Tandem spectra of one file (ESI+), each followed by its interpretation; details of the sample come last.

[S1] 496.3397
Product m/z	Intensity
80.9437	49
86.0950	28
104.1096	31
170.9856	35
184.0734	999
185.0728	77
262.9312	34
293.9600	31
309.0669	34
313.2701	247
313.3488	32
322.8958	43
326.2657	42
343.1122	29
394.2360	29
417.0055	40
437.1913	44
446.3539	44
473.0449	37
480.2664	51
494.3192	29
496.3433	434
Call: Ion formula C24H51NO7P+; adduct and structure open. Class: Glycerophospholipids. This scan alone may not settle the call. Estimated probability 0.97. Retention 4.0 min.
Assigned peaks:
- 184.0734: C5H15NO4P+
- 313.2701: C19H37O3+
- 326.2657: C19H36NO3+
- 496.3433: C24H51NO7P+ (precursor)

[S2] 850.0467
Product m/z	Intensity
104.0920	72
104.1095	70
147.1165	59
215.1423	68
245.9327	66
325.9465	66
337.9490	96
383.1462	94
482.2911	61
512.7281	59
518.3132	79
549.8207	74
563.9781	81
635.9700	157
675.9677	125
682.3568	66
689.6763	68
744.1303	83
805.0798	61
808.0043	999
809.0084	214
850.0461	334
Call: No confident formula. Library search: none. Retention 4.1 min.

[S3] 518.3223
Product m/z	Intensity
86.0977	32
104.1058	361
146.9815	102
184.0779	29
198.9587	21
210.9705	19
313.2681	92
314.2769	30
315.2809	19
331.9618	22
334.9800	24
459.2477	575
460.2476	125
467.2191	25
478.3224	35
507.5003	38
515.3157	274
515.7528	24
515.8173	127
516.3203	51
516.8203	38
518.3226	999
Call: Tentatively the lipid LPC 16:0 (C24H50NO7P, [M+Na]+). This scan alone may not settle the call. Estimated probability 0.67. Retention 4.1 min.
Assigned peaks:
- 104.1058: C5H14NO+
- 146.9815: C2H5NaO4P+
- 459.2477: C21H41NaO7P+ (loss of C3H9N)
- 518.3226: C24H50NNaO7P+ (precursor)

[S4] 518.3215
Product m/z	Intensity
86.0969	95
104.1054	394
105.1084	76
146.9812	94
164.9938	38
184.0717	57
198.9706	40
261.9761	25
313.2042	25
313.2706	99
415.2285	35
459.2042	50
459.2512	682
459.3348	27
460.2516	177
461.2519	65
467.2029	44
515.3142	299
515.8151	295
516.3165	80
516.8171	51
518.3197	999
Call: Ion formula C24H50NNaO7P+; adduct and structure open. Retention 4.1 min.

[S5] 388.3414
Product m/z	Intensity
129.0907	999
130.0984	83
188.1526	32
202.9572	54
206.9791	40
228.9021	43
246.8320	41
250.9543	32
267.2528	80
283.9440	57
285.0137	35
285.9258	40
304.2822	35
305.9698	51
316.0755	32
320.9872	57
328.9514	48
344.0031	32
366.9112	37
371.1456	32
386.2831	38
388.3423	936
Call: Ion formula probably C22H46NO4+. This scan alone may not settle the call. Estimated probability 0.70. Retention 4.2 min.
Assigned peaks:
- 129.0907: C7H13O2+
- 388.3423: C22H46NO4+ (precursor)

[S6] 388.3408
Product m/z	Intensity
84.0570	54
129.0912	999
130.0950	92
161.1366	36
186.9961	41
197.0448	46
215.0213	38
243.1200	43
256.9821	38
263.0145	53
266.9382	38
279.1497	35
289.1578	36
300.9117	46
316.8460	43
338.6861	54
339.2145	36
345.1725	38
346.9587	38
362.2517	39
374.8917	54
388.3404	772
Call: Ion formula probably C22H46NO4+. This scan alone may not settle the call. Estimated probability 0.70. Retention 4.2 min.
Assigned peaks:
- 129.0912: C7H13O2+
- 388.3404: C22H46NO4+ (precursor)

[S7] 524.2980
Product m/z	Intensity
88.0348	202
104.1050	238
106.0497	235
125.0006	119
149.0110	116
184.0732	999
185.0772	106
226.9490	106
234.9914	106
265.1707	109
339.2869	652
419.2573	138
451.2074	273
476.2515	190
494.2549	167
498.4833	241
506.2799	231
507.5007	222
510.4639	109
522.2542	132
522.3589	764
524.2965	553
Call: Ion formula probably C24H47NO9P+. Retention 4.3 min.

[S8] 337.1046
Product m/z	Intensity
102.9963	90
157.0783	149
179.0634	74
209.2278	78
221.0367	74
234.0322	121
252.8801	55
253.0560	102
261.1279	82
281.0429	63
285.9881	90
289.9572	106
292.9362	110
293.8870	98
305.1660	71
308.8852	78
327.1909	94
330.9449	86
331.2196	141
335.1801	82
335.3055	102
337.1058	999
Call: Ion formula probably C18H18NaO5+. This scan alone may not settle the call. Retention 4.3 min.

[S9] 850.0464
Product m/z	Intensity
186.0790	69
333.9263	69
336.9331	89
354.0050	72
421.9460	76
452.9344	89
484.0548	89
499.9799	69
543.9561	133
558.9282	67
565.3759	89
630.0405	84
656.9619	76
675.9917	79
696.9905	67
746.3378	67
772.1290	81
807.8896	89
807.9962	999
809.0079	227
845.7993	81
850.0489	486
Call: Precursor loses C3H6 to 807.9962. No confident formula. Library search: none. Retention 4.4 min.

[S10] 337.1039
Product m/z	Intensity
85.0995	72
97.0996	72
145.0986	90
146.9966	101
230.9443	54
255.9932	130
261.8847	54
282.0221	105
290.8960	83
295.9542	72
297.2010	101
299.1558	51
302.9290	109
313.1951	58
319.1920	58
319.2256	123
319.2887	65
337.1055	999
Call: Ion formula probably C18H18NaO5+. This scan alone may not settle the call. Retention 4.4 min.

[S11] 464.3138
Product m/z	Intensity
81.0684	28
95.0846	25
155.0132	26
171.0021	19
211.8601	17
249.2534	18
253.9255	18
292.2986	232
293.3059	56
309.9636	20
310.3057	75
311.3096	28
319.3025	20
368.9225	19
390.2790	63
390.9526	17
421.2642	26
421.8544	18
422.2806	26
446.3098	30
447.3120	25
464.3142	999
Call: Tentatively the lipid LPE O-18:2 (C23H46NO6P, [M+H]+). Estimated probability 0.58. Retention 4.5 min.
Assigned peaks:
- 81.0684: C6H9+
- 95.0846: C7H11+
- 292.2986: C20H38N+
- 464.3142: C23H47NO6P+ (precursor)

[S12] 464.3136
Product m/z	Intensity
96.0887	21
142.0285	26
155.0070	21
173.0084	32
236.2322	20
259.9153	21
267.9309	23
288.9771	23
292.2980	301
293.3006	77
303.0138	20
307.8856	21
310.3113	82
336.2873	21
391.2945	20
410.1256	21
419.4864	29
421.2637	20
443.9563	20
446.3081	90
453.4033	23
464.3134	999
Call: Tentatively the lipid LPE O-18:2 (C23H46NO6P, [M+H]+). Estimated probability 0.58. Retention 4.5 min.
Assigned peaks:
- 292.2980: C20H38N+
- 310.3113: C20H40NO+
- 336.2873: C21H38NO2+
- 391.2945: C21H44O4P+ (loss of C2H3NO2)
- 464.3134: C23H47NO6P+ (precursor)

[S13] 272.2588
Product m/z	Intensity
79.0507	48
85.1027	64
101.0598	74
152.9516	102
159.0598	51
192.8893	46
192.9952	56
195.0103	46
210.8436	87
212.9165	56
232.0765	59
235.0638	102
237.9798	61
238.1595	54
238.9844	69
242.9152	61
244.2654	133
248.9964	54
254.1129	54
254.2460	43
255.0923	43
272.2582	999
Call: Ion formula C16H34NO2+; adduct and structure open. Retention 4.6 min.

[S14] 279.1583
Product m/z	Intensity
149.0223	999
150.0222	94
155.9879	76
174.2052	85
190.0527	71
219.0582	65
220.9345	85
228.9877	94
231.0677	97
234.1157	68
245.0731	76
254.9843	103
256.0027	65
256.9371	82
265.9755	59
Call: C16H23O4+; most likely C16H22O4 as [M+H]+. No structure assigned. Class: Benzene and substituted derivatives. This scan alone may not settle the call. Estimated probability 0.83. Retention 4.7 min.
Assigned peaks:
- 149.0223: C8H5O3+

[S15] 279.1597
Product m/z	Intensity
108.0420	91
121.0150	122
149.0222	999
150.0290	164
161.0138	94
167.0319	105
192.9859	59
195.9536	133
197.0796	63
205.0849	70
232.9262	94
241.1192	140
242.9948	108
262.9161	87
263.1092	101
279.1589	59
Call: C16H23O4+; most likely C16H22O4 as [M+H]+. No structure assigned. Class: Benzene and substituted derivatives. Estimated probability 0.87. Retention 4.7 min.
Assigned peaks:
- 149.0222: C8H5O3+
- 167.0319: C8H7O4+
- 197.0796: C10H13O4+ (loss of C6H10)
- 205.0849: C12H13O3+ (loss of C4H10O)
- 279.1589: C16H23O4+ (precursor)
Chance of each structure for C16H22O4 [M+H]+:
- Dibutyl phthalate, CCCCOC(=O)c1ccccc1C(=O)OCCCC: 0.11
- Octyl hydrogen phthalate, CCCCCCCCOC(=O)c1ccccc1C(=O)O: 0.03
- none of these: 0.86

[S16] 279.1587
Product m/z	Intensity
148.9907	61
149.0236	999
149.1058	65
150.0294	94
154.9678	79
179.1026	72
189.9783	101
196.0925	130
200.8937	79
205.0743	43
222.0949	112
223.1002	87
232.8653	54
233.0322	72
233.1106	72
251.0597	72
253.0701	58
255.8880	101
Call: C16H23O4+; most likely C16H22O4 as [M+H]+. No structure assigned. Class: Benzene and substituted derivatives. Estimated probability 0.82. Retention 4.7 min.
Assigned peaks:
- 149.0236: C8H5O3+

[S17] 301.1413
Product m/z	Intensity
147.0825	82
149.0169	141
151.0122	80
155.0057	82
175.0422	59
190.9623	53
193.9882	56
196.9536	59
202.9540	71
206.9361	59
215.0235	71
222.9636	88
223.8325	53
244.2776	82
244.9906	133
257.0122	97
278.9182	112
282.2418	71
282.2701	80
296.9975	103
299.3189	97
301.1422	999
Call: Ion formula C16H22NaO4+; adduct and structure open. Another ion of the same compound would help confirm this. Retention 4.7 min.

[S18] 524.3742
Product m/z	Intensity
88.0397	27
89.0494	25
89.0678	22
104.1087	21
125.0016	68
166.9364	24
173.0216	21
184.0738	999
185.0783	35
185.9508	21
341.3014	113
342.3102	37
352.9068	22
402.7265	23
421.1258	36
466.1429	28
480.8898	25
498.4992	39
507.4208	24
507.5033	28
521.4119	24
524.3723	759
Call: Ion formula C26H55NO7P+; adduct and structure open. Class: Glycerophospholipids. This scan alone may not settle the call. Estimated probability 0.98. Retention 4.9 min.
Assigned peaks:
- 341.3014: C21H41O3+
- 524.3723: C26H55NO7P+ (precursor)

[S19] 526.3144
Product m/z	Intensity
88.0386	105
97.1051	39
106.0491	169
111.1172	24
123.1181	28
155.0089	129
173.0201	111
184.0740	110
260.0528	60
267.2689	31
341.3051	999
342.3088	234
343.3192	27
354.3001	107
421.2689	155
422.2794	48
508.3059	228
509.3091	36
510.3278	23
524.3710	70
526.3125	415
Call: Tentatively the lipid LPS 18:0 (C24H48NO9P, [M+H]+). Estimated probability 0.55. Retention 5.0 min.
Assigned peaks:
- 88.0386: C3H6NO2+
- 106.0491: C3H8NO3+
- 155.0089: C3H8O5P+
- 173.0201: C3H10O6P+
- 341.3051: C21H41O3+
- 354.3001: C21H40NO3+
- 421.2689: C21H42O6P+
- 526.3125: C24H49NO9P+ (precursor)

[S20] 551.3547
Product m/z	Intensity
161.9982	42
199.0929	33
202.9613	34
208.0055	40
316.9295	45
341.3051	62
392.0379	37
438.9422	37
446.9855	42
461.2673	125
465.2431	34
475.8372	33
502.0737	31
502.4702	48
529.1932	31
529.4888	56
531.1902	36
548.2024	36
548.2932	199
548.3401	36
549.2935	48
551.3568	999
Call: Ion formula probably C29H52NaO8+. Another ion of the same compound would help confirm this. Retention 5.0 min.

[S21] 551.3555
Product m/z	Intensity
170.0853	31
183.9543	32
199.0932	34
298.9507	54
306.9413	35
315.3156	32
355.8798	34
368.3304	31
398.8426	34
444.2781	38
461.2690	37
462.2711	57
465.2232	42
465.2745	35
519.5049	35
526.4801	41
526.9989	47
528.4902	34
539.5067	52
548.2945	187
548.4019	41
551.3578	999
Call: Ion formula C29H52NaO8+; adduct and structure open. Another ion of the same compound would help confirm this. Retention 5.0 min.

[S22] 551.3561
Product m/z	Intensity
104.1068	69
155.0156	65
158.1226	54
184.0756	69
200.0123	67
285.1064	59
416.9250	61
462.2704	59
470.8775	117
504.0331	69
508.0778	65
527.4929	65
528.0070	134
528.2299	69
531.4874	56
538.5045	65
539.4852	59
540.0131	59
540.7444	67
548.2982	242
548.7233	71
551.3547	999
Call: Ion formula probably C29H52NaO8+. Another ion of the same compound would help confirm this. Retention 5.1 min.

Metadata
Organism or sample type: Mus musculus
Instrument: Bruker impact HD (Q-TOF)
Preparation in this study: Untargeted LC-MS/MS on a Bruker impact HD Q-TOF of extracts from maternal and fetal tissues, serum, urine, feces and cecal content.
Sample metadata: time: embryonic day 17.5
Title: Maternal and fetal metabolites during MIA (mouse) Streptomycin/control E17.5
